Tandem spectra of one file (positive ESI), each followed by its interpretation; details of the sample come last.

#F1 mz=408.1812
70.0480:116 86.0818:49 101.0548:46 104.0437:44 116.0637:46 119.0356:48[C4H7O4+] 131.0214:56 136.0680:407 137.0655:100 141.0604:46 147.0705:52 170.0605:43[C11H8NO+] 171.1429:41 175.1016:51 181.0987:70[C9H13N2O2+] 189.1029:48[C11H13N2O+] 197.1210:48 200.1375:48[C9H18N3O2+] 203.0517:43 211.1356:64 213.1200:119 217.1273:46 225.1204:43 227.0973:65 231.1084:41 233.1373:57[C11H21O5+] 245.1109:999[C10H17N2O5+] 247.1151:43 248.1363:43 250.0881:49[C16H12NO2+] 282.1414:52 337.1594:41 341.1924:54
Result: Ion C19H26N3O7+, likely [M+H]+ of C19H25N3O7; structure open. A better scan would help confirm this. Confidence 0.73. Eluted at 1.9 min.
Ranked candidates for C19H25N3O7 [M+H]+: 22% Tyr-Pro-Glu, NC(Cc1ccc(O)cc1)C(=O)N1CCCC1C(=O)NC(CCC(=O)O)C(=O)O | 4% COC(=O)CC(NC(=O)C1CCCN1C(=O)C(N)Cc1ccc(O)cc1)C(=O)O (in silico) | 3% CC(C(=O)O)C(NC(=O)C1CCCN1C(=O)C(N)Cc1ccc(O)cc1)C(=O)O (in silico) | 71% none of these

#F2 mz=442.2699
70.0473:67 86.0821:75 146.0543:62[C4H8N3O3+] 147.0690:42 169.1260:44 173.1175:54[C9H17O3+] 185.1612:202 188.0689:51 212.0959:42 213.0867:232[C9H13N2O4+] 215.1367:53 227.1066:66[C15H15O2+] 230.1142:999[C9H16N3O4+] 231.1143:114 244.1289:172[C10H18N3O4+]
Result: Tentative composition C20H36N5O6+. A better scan would help confirm this. Confidence 0.78. Eluted at 1.8 min.
Ranked candidates for C20H35N5O6 [M+H]+: 7% CCC(C)C(N)C(=O)NC(C(=O)N1CCCC1C(=O)NC(CC(N)=O)C(=O)O)C(C)C (in silico) | 3% CC(C)CC(N)C(=O)NC(C(=O)N1CCCC1C(=O)NC(CC(N)=O)C(=O)O)C(C)C (in silico) | 90% none of these

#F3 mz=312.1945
70.0508:71 116.0624:126 169.1317:196[C9H17N2O+] 197.1279:43[C10H17N2O2+] 213.1217:999[C10H17N2O3+]
Result: Tentatively Val-pro-pro, CC(C)C(N)C(=O)N1CCCC1C(=O)N1CCCC1C(=O)O or a related isomer (C15H25N3O4, [M+H]+). A better scan would help confirm this. Confidence 0.60. Eluted at 1.9 min.
Ranked candidates for C15H25N3O4 [M+H]+: 31% Val-pro-pro, CC(C)C(N)C(=O)N1CCCC1C(=O)N1CCCC1C(=O)O | 4% CCCC(N)C(=O)N1CCCC1C(=O)N1CCCC1C(=O)O (in silico) | 65% none of these

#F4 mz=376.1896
70.0537:93 102.0441:83 125.0574:217[C2H9N2O4+] 153.1012:124[C8H13N2O+] 157.9241:114 166.0445:242 170.0772:86[C3H12N3O5+] 172.0363:83[C5H6N3O4+] 180.0793:86 181.0963:240[C9H13N2O2+] 182.0578:111 183.0719:119 193.1211:93[C12H17O2+] 196.1028:83 197.1190:88[C11H17O3+] 200.0599:88[C5H14NO5S+] 202.0719:93[C8H12NO5+] 213.0822:129 217.0935:149 221.1238:126 229.1542:999[C11H21N2O3+] 230.0865:108[C10H16NO3S+] 230.1531:141[C15H20NO+] 239.1360:638 245.0833:116[C11H17O4S+] 258.1558:83 263.1007:106 266.1797:179[C12H28NO3S+] 267.1378:106[C10H23N2O4S+] 274.1896:106[C16H24N3O+] 292.2082:114[C13H30N3O2S+] 294.1799:404[C15H24N3O3+] 312.1922:719 313.1789:116 341.1586:98 342.1755:91
Result: Tentative composition C16H30N3O5S+. Confidence 0.56. Eluted at 1.9 min.
Ranked candidates for C16H29N3O5S [M+H]+: 11% CCC(C)C(NC(=O)C1CCCN1C(=O)C(N)CCS(C)=O)C(=O)O (in silico) | 3% CC(C)CC(NC(=O)C1CCCN1C(=O)C(N)CCS(C)=O)C(=O)O (in silico) | 86% none of these

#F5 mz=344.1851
70.0507:203 72.0644:323 84.0297:94 87.0425:72 102.0435:335 112.0266:69 116.0619:999 155.1167:54[C8H15N2O+] 156.0911:83 160.0457:72 181.1070:83[C7H17O5+] 183.1458:83 184.9532:103 196.0373:97 200.2003:57[C12H26NO+] 201.1162:570 201.2233:40 202.1441:83[C10H20NO3+] 209.0997:66 210.1148:72 211.1139:129 227.0081:77 227.0975:584 228.1019:86 229.1211:280 230.1111:152[C9H16N3O4+] 231.1178:60 240.2671:83 245.1192:86 273.0926:115 283.0732:83 290.1086:69 309.1386:77
Result: Tentative composition C15H26N3O6+. A better scan would help confirm this. Confidence 0.64. Eluted at 1.3 min.
Ranked candidates for C15H25N3O6 [M+H]+: 30% Glu-Val-Pro, CC(C)C(NC(=O)C(N)CCC(=O)O)C(=O)N1CCCC1C(=O)O | 70% none of these

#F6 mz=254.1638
125.0614:130[C7H9O2+] 154.0705:64[C5H8N5O+] 167.1132:428 195.1096:999 196.1115:88 197.1187:82 254.1609:133
Result: Tentative composition C11H20N5O2+. A better scan would help confirm this. Confidence 0.60. Eluted at 0.6 min.
Ranked candidates for C11H19N5O2 [M+H]+: 26% Verpacamide A, NC(N)=NCCCC1NC(=O)C2CCCN2C1=O | 74% none of these

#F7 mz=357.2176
70.0469:58 84.0295:61 84.0704:45 86.0849:52 116.0564:85 129.0932:42 130.0411:181[C7H4N3+] 147.0705:308 175.0419:40 183.1396:61[C11H19O2+] 185.1668:63[C10H21N2O+] 211.1320:47[C12H19O3+] 214.0876:40[C13H12NO2+] 227.1030:175[C10H15N2O4+] 244.1281:999[C10H18N3O4+] 245.1365:77[C12H21O5+] 247.1349:55
Result: Ion C16H29N4O5+, likely [M+H]+ of C16H28N4O5; structure open. A better scan would help confirm this. Confidence 0.82. Eluted at 1.7 min.
Ranked candidates for C16H28N4O5 [M+H]+: 10% Ile-Pro-Gln, CCC(C)C(N)C(=O)N1CCCC1C(=O)NC(CCC(N)=O)C(=O)O | 7% Leu-Pro-Gln, CC(C)CC(N)C(=O)N1CCCC1C(=O)NC(CCC(N)=O)C(=O)O | 83% none of these

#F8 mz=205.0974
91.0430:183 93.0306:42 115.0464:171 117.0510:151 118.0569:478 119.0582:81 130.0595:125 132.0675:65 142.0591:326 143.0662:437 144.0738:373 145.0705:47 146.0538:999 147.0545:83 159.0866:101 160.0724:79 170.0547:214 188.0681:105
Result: The ion is C11H13N2O2+. A better scan would help confirm this. Much of the strong signal is not assigned to this ion. Eluted at 1.7 min.

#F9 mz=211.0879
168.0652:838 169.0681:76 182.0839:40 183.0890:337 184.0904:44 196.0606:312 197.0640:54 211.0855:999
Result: Tentative composition C13H11N2O+. A better scan would help confirm this. Eluted at 1.9 min.

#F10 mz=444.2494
70.0510:43 84.0299:43 112.0269:54 133.0558:73 140.0659:54 146.0517:65 147.0707:61 157.0975:61[C7H13N2O2+] 181.0924:69[C4H13N4O4+] 184.1024:144 185.0909:81[C8H13N2O3+] 185.1646:95[C10H21N2O+] 188.0663:145[C6H10N3O4+] 189.0767:42 212.1022:85[C9H14N3O3+] 213.0874:229[C9H13N2O4+] 213.1550:56 215.1378:470[C10H19N2O3+] 226.1170:60 227.1021:115[C10H15N2O4+] 230.1100:999 231.1115:65 244.1304:210 331.1667:82[C18H23N2O4+] 365.1760:45
Result: Ion C19H34N5O7+, likely [M+H]+ of C19H33N5O7; structure open. A better scan would help confirm this. Confidence 0.85. Eluted at 1.8 min.
Ranked candidates for C19H33N5O7 [M+H]+: 11% CC(C)C(NC(=O)C1CCCN1C(=O)C(NC(=O)C(N)CCC(N)=O)C(C)O)C(=O)O (in silico) | 89% none of these

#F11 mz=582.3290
84.0648:154 120.0671:67[C4H10NO3+] 129.0938:813 130.0986:101 139.0830:71 169.1307:94 180.0751:60 195.0782:194 199.0812:72 212.0990:98 215.1392:999[C10H19N2O3+] 216.1477:107 225.1173:92[C6H17N4O5+] 229.1516:72 240.1303:876[C6H18N5O5+] 241.1321:74 246.1321:63 254.1490:87[C12H20N3O3+] 279.1407:62 325.2191:112 326.2143:138 343.2332:328 344.2322:98 350.1840:69 351.1655:261 368.1897:250 369.1881:69 437.2507:65 465.2533:302 466.2464:76 467.2392:63 483.2505:74 520.1498:76 564.3210:72 567.2873:87 582.3252:840[precursor]
Result: Ion C26H44N7O8+, likely [M+H]+ of C26H43N7O8; structure open. A better scan would help confirm this. Confidence 0.88. Eluted at 1.8 min.

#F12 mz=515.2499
72.0643:84 84.0298:94 87.0427:77 96.0680:75 124.0249:70 127.0763:91[C7H11O2+] 130.0454:77 141.0882:82 145.0751:68[C9H9N2+] 147.0705:68 179.1140:63[C5H15N4O3+] 186.1232:264[C8H16N3O2+] 205.0783:70[C14H9N2+] 219.0883:87 226.1171:117 235.1083:138[C12H15N2O3+] 244.1325:416[C15H18NO2+] 262.7437:84 283.0951:94 284.1258:63[C12H18N3O5+] 286.1275:82 288.1473:70 302.1367:999 303.1502:89 304.1459:84 307.0469:82 316.1533:72 321.1785:80 334.1698:94 343.2611:68 351.1658:75 359.1714:70 394.1710:63[C17H24N5O6+] 415.9126:65 449.2005:101 453.1469:68
Result: Ion C21H35N6O9+, likely [M+H]+ of C21H34N6O9; structure open. Likely class: Carboxylic acids and derivatives. A better scan would help confirm this. Confidence 0.87. Eluted at 1.9 min.
Ranked candidates for C21H34N6O9 [M+H]+: 17% CC(C)C(NC(=O)C(N)CC(N)=O)C(=O)N1CCCC1C(=O)NCC(=O)NC(CCC(=O)O)C(=O)O (in silico) | 83% none of these

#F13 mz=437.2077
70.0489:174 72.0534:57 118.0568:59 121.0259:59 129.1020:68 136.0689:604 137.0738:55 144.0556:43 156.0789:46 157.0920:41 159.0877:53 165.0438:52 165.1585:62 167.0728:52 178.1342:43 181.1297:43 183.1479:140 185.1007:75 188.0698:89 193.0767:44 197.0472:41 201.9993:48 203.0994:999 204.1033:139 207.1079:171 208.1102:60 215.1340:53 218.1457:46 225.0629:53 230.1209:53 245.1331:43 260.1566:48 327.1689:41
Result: Tentative composition C20H29N4O7+. A better scan would help confirm this. Eluted at 1.8 min.

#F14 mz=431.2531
70.0458:56 84.0295:52 86.0815:162 87.0423:63[C4H7O2+] 102.0373:58 114.0461:58 136.0593:50[C4H10NO4+] 143.1462:48 144.0747:74 146.0559:244 154.0781:52 155.0846:61[C12H11+] 156.0705:45 170.1347:47 171.1089:45 179.0537:76 181.0895:74 184.1042:69 185.1696:50 187.1395:136 188.0670:664 189.0723:102 199.0972:60[C10H15O4+] 202.0983:47 203.1054:56[C13H15O2+] 204.1151:43 207.0537:67[C13H7N2O+] 215.1428:69[C15H19O+] 217.1181:999[C9H17N2O4+] 218.1189:97 235.0977:48[C13H15O4+] 236.1089:71[C16H14NO+] 261.1231:45[C14H17N2O3+] 274.1464:47[C16H20NO3+] 318.1655:78 332.1521:71
Result: Tentative composition C24H35N2O5+. A better scan would help confirm this. Confidence 0.76. Eluted at 1.7 min.

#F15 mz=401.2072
70.0487:105 73.0688:84 116.0633:60 127.0785:186 155.0763:923 169.1332:107[C9H17N2O+] 173.0875:99 174.0398:89[C6H8NO5+] 185.0915:78[C8H13N2O3+] 197.1183:97[C11H17O3+] 205.0827:246[C7H13N2O5+] 206.0961:81[C15H12N+] 207.2140:92 217.1107:52 218.1168:89[C13H16NO2+] 236.1544:76 244.1553:65[C12H22NO4+] 264.1705:52[C14H22N3O2+] 284.1194:160 287.1409:71[C16H19N2O3+] 302.1349:999[C12H20N3O6+] 303.1380:78 312.1263:52 328.1025:71 370.1610:128[C16H24N3O7+] 383.2119:68 390.1053:60
Result: Ion C17H29N4O7+, likely [M+H]+ of C17H28N4O7; structure open. Likely class: Polypeptides. A better scan would help confirm this. Confidence 0.85. Eluted at 1.4 min.
Ranked candidates for C17H28N4O7 [M+H]+: 16% CC(C)C(N)C(=O)N1CCCC1C(=O)NCC(=O)NC(CCC(=O)O)C(=O)O (in silico) | 84% none of these

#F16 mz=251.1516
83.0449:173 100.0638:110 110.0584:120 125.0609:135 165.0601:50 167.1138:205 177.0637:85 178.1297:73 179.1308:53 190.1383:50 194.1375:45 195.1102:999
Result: The ion is C12H19N4O2+. A better scan would help confirm this. Much of the strong signal is not assigned to this ion. Eluted at 0.7 min.

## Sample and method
Organism: Pseudomonas aeruginosa
Mass spectrometer: microTOF LC
Extract: ethyl acetate/methanol
Genotype: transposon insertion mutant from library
Strain: PA14
Data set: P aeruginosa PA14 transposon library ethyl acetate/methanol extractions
